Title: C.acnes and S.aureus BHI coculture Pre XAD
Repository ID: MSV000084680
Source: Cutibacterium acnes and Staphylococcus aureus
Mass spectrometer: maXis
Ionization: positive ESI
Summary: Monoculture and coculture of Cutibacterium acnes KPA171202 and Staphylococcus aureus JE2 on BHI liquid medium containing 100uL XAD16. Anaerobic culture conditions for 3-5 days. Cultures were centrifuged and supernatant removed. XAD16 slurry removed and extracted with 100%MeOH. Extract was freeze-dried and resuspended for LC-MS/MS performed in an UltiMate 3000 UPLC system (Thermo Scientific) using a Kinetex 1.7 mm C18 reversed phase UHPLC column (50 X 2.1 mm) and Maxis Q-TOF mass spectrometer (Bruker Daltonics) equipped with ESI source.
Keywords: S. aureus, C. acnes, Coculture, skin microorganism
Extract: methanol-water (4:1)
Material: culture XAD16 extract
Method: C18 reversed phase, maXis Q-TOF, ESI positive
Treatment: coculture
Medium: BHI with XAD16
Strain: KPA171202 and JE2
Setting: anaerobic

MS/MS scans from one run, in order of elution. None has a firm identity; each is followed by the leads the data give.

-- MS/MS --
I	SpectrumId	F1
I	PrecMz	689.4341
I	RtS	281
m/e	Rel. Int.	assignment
110.0730	105
178.1343	42	C10H16N3+
183.1498	96	C10H19N2O+
211.1435	129	C11H19N2O2+
223.1549	379
224.1594	44
229.1547	999	C11H21N2O3+
230.1575	134
251.1499	491
252.1526	61
342.2396	33
433.2902	28
439.2895	186
440.2928	48
461.2851	134
462.2877	36
552.3693	27
689.4273	167	precursor
Annotation: [M+H]+ of C34H56N8O7; a weak lead is CC(C)CC(NC(=O)C1CCCN1C(=O)C(CC(C)C)NC(=O)C1CCCN1C(=O)C(CC(C)C)NC(=O)C(N)Cc1cnc[nH]1)C(=O)O or something close to it. Confidence 0.51.
Ranked candidates for C34H56N8O7 [M+H]+: CC(C)CC(NC(=O)C1CCCN1C(=O)C(CC(C)C)NC(=O)C1CCCN1C(=O)C(CC(C)C)NC(=O)C(N)Cc1cnc[nH]1)C(=O)O 0.31 | CC(C)CC(N)C(=O)NC(Cc1cnc[nH]1)C(=O)NC(CC(C)C)C(=O)N1CCCC1C(=O)NC(CC(C)C)C(=O)N1CCCC1C(=O)O 0.04 | something else 0.65

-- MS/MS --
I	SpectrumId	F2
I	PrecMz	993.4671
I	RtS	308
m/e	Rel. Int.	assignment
233.1296	288	C13H17N2O2+
261.1244	666	C14H17N2O3+
358.1375	491
376.1884	913
377.1908	206
477.2088	151
488.1797	142
489.2696	288
505.2044	655
506.2064	182
573.2709	124
584.2394	130
590.2972	228
601.2617	273
618.2910	999
619.2929	302
878.4129	226
993.4758	224	precursor
Annotation: C47H65N10O14+; most likely C47H64N10O14 as [M+H]+. No structure assigned. Confidence 0.82.

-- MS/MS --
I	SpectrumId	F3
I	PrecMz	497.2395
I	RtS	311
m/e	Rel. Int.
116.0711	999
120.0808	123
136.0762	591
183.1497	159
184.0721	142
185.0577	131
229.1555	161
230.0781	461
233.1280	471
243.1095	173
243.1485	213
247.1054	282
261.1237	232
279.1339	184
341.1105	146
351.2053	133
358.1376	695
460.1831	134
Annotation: Low-mass fragments fit 136.0762 C8H10NO+, 120.0808 C8H10N+, 116.0711 C5H10NO2+. Commonly read as 136.0762 (tyrosine immonium), though other structures fit.

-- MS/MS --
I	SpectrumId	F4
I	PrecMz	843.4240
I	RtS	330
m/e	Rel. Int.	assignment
169.1351	6
215.1403	10	C13H20NaO+
229.1567	6	C14H22NaO+
245.1186	9
437.1994	6
473.2792	11
504.2845	12
603.3484	60
604.3535	24
744.3614	54
745.3580	26	C33H52N7NaO11+•
746.3615	5
843.4250	999	precursor
Annotation: Best ion formula, uncertain: C38H60N8NaO12+. Another ion of the same compound would help confirm this. Confidence 0.73.

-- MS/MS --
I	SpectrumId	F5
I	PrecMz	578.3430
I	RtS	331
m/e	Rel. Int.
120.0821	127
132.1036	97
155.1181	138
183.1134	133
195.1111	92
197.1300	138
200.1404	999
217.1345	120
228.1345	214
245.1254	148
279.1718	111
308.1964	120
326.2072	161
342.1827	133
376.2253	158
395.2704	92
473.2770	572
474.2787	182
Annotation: Low-mass fragments fit 155.1181 C8H15N2O+.

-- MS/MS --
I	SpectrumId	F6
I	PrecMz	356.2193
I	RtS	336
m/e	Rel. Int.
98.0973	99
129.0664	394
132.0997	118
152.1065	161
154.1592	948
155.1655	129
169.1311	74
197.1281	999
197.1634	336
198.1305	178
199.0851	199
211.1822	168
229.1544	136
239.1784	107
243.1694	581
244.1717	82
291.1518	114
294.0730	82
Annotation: Low-mass fragments fit 154.1592 C10H20N+, 98.0973 C6H12N+.

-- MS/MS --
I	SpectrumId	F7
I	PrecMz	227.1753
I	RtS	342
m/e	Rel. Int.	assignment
98.0702	70
98.0985	119
114.0450	134
114.0916	241	C6H12NO+
116.9633	88
126.0901	137
152.1388	70
154.1595	999	C10H20N+ loss of C2H3NO2
155.1640	119
170.1068	63
181.0953	190
182.1493	168
183.0925	249
183.1508	71
184.0929	65
199.1797	229	C11H23N2O+ loss of CO
200.1797	72
212.0278	70
Annotation: Best ion formula, uncertain: C12H23N2O2+. This spectrum alone may not be enough to confirm it. Confidence 0.84.
Ranked candidates for C12H22N2O2 [M+H]+: Cyclo(L-leucyl-leucyl), CC(C)CC1NC(=O)C(CC(C)C)NC1=O 0.35 | Cyclo-(Leu-Ile), CCC(C)C1N=C(O)C(CC(C)C)N=C1O 0.04 | cyclo(L-isoleucyl-isoleucyl), CCC(C)C1NC(=O)C(C(C)CC)NC1=O 0.03 | something else 0.58

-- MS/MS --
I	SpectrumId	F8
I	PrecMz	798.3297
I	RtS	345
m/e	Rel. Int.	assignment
203.1039	55
225.1237	20	C11H17N2O3+
229.1548	26	C11H21N2O3+
230.1121	37
244.1310	26
362.1362	27
372.1530	17
411.1889	29
459.1838	176
460.1837	49
473.2823	39
568.2277	18
711.3004	65	C34H43N6O11+ loss of CH6NNaO2
712.2959	31	C33H42N7O11+ loss of C2H7NaO2
736.3345	37
780.3145	52	C35H47N7NaO12+ loss of H2O
784.2994	18
798.3295	999	precursor
Annotation: C35H49N7NaO13+; most likely C35H49N7O13 as [M+Na]+. No structure assigned. Another ion of the same compound would help confirm this. Confidence 0.85.

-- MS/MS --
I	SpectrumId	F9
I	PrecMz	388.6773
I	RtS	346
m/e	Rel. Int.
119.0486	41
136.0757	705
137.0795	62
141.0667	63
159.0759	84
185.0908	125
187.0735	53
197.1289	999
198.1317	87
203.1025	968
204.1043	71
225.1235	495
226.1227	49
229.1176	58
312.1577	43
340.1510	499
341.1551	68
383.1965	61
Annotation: Low-mass fragments fit 159.0759 C6H11N2O3+, 136.0757 C8H10NO+. Commonly read as 136.0757 (tyrosine immonium), though other structures fit.

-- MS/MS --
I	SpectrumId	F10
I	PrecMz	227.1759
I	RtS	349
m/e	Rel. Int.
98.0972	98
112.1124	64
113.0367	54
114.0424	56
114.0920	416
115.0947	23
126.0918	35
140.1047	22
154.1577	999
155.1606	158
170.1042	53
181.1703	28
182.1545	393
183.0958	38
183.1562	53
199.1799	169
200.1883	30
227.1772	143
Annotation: C12H23N2O2+; most likely C12H22N2O2 as [M+H]+. No structure assigned.

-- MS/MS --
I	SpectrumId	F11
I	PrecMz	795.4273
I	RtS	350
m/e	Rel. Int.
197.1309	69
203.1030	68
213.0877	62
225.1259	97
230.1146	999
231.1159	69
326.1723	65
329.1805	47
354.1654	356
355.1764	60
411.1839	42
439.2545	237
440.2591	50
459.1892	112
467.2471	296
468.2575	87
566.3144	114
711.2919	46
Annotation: C36H59N8O12+; most likely C36H58N8O12 as [M+H]+. No structure assigned. Confidence 0.79.
Ranked candidates for C36H58N8O12 [M+H]+: CCC(C)C(NC(=O)C(CCC(=O)O)NC(=O)C(CC(C)C)NC(=O)C1CCC(=O)N1)C(=O)NC(C(=O)N1CCCC1C(=O)NC(CC(N)=O)C(=O)O)C(C)C (in silico) 0.08 | CCC(C)C(NC(=O)C1CCC(=O)N1)C(=O)NC(CCC(=O)O)C(=O)NC(C(=O)NC(C(=O)N1CCCC1C(=O)NC(CC(N)=O)C(=O)O)C(C)C)C(C)CC (in silico) 0.03 | something else 0.89

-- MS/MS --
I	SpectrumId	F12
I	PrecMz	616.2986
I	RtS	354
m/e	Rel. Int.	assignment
103.0564	23
120.0816	182	C8H10N+
121.0887	21
130.0656	22
132.0976	27
183.1490	66	C10H19N2O+
197.1260	31
213.0894	22
215.1355	25
229.1541	999	C11H21N2O3+
230.1563	161
231.1091	21
231.1604	34
241.0825	32
244.1331	22
280.0531	29
376.2237	36
388.1559	21
Annotation: C30H42N5O9+; most likely C30H41N5O9 as [M+H]+. No structure assigned. Confidence 0.80.
Ranked candidates for C30H41N5O9 [M+H]+: CCC(C)C(NC(=O)C1CCCN1C(=O)C(Cc1ccccc1)NC(=O)C(CCC(=O)O)NC(=O)C1CCC(=O)N1)C(=O)O (in silico) 0.07 | CC(C)CC(NC(=O)C1CCCN1C(=O)C(Cc1ccccc1)NC(=O)C(CCC(=O)O)NC(=O)C1CCC(=O)N1)C(=O)O (in silico) 0.04 | something else 0.89

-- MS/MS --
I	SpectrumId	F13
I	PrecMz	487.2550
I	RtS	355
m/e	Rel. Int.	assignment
116.0770	82
120.0807	217	C8H10N+
183.1505	69
186.0961	49
188.1403	67
197.1330	45	C15H17+
217.1404	36
227.1743	89	C12H23N2O2+
228.0592	79
229.1545	999	C11H21N2O3+
230.1590	107
231.1138	195	C13H15N2O2+
232.1234	34
233.1370	47
233.1639	61	C14H21N2O+
261.1594	220	C15H21N2O2+
262.1668	44
341.1096	40
Annotation: C25H35N4O6+; most likely C25H34N4O6 as [M+H]+. No structure assigned. Confidence 0.85.
Ranked candidates for C25H34N4O6 [M+H]+: CC(C)CC(NC(=O)C1CCCN1C(=O)C(Cc1ccccc1)NC(=O)C1CCC(=O)N1)C(=O)O (in silico) 0.08 | CCC(C)C(NC(=O)C1CCCN1C(=O)C(Cc1ccccc1)NC(=O)C1CCC(=O)N1)C(=O)O (in silico) 0.08 | something else 0.84

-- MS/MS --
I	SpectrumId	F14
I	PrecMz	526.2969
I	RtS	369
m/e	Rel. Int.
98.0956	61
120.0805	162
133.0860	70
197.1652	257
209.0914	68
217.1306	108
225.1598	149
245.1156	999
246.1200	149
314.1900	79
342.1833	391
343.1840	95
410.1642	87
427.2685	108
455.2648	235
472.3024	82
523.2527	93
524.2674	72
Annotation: Low-mass fragments fit 133.0860 C6H13O3+, 120.0805 C8H10N+, 98.0956 C6H12N+. Commonly read as 120.0805 (phenylalanine immonium), though other structures fit.

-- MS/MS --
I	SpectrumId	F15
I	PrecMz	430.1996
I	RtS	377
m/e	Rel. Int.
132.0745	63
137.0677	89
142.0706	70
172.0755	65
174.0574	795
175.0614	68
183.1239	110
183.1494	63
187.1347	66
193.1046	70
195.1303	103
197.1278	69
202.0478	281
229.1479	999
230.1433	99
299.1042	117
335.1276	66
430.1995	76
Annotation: Best ion formula, uncertain: C19H32N3O6S+. This scan alone may not settle the call.

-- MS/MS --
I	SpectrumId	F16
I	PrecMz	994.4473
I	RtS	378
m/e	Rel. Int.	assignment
229.1536	109
233.1282	302	C13H17N2O2+
261.1233	644	C14H17N2O3+
262.1105	100
279.1278	98
359.1163	175
376.1850	999
377.1832	208
427.1815	116
489.2669	166
506.1859	223
507.1904	100
591.2677	276
592.2963	107
619.2680	770
620.2734	202
879.3749	186	C43H55N6O14+
994.4559	228	precursor
Annotation: Best ion formula, uncertain: C47H64N9O15+. Confidence 0.61.

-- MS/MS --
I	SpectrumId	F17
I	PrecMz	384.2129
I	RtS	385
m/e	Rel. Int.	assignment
112.0685	97
113.1068	66	C6H13N2+
120.0788	127
140.0680	82
142.0884	102
146.1001	77
155.0823	113	C7H11N2O2+
169.1334	112	C9H17N2O+
170.0777	108	C3H12N3O5+
182.0477	118	C11H6N2O+•
183.1453	75
211.1471	76	C16H19+
215.1422	999	C15H19O+
216.1532	172
217.1470	115
239.1411	139	C15H17N3+•
267.1393	450
272.1636	78	C17H22NO2+
Annotation: Best ion formula, uncertain: C18H30N3O6+. Confidence 0.61.

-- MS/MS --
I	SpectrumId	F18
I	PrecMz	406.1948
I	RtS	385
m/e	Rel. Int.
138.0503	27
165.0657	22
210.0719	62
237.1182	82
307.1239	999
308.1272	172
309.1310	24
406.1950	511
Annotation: C18H29N3NaO6+; most likely C18H29N3O6 as [M+Na]+. No structure assigned.

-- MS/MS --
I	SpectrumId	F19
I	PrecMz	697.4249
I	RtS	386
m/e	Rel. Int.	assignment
120.0797	73
126.0536	45
133.0858	49
195.1133	69	C10H15N2O2+
197.1651	139	C11H21N2O+
217.1341	141	C13H17N2O+
225.1591	133	C12H21N2O2+
229.1521	60
245.1293	164	C14H17N2O2+
279.1727	93
342.1771	74	C14H24N5O5+
360.1818	46
360.2039	46	C18H26N5O3+
376.2219	214	C20H30N3O4+
406.2017	54	C25H28NO4+
473.2846	999
474.2929	291	C21H40N5O7+
475.2848	69	C31H39O4+
Annotation: C37H57N6O7+; most likely C37H56N6O7 as [M+H]+. No structure assigned. This scan alone may not settle the call. Confidence 0.88.

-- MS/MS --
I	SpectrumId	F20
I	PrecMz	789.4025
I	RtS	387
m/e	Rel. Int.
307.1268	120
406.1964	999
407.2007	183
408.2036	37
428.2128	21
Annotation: Best ion formula, uncertain: C36H58N6NaO12+. Confidence 0.51.

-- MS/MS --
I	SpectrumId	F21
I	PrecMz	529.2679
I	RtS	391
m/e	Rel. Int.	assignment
129.0910	27
130.0641	97	C9H8N+
131.0641	26
133.0889	72
177.1111	43
199.0981	32
225.0615	23
227.1190	879	C14H15N2O+
228.1205	165
229.1594	148	C16H21O+
240.1625	22
255.1115	999	C15H15N2O2+
256.1142	188
257.1284	33
283.1066	274	C16H15N2O3+
284.1129	42
285.1203	22
380.1559	28
Annotation: Best ion formula, uncertain: C27H37N4O7+. Another ion of the same compound would help confirm this. Confidence 0.53.

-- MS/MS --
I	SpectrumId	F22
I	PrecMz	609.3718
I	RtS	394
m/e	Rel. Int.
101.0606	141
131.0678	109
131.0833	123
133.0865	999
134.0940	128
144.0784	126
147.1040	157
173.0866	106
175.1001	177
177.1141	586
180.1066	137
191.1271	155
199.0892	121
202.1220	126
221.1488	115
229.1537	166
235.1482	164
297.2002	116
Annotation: Low-mass fragments fit 133.0865 C6H13O3+. Commonly read as 133.0865 (polyethylene glycol unit), though other structures fit.

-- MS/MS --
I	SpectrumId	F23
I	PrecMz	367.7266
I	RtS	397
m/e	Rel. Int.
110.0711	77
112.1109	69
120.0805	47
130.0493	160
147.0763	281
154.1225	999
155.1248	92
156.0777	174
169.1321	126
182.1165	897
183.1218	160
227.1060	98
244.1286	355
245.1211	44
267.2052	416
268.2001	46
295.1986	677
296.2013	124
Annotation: Low-mass fragments fit 147.0763 C5H11N2O3+, 130.0493 C5H8NO3+, 110.0711 C5H8N3+.

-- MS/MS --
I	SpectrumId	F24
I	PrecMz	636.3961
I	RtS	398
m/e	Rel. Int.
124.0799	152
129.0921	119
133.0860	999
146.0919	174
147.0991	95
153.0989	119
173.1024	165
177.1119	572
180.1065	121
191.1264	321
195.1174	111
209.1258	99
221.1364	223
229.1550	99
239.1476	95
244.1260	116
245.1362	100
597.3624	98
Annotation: Low-mass fragments fit 173.1024 C6H13N4O2+, 146.0919 C5H12N3O2+, 133.0860 C6H13O3+. Commonly read as 133.0860 (polyethylene glycol unit), though other structures fit.

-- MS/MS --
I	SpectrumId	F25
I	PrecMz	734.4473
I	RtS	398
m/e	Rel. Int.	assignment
133.0866	123
147.0760	77	C5H11N2O3+
154.1224	436	C9H16NO+
169.1324	124
177.1125	108
182.1176	287	C10H16NO2+
183.1197	55
197.1271	40
229.1522	62
244.1286	999	C10H18N3O4+
245.1299	141
267.2055	232
295.1998	559
296.2017	104
440.2538	134	C25H34N3O4+
463.3243	60
491.3211	200
492.3282	69
Annotation: C36H60N7O9+; most likely C36H59N7O9 as [M+H]+. No structure assigned. Confidence 0.78.
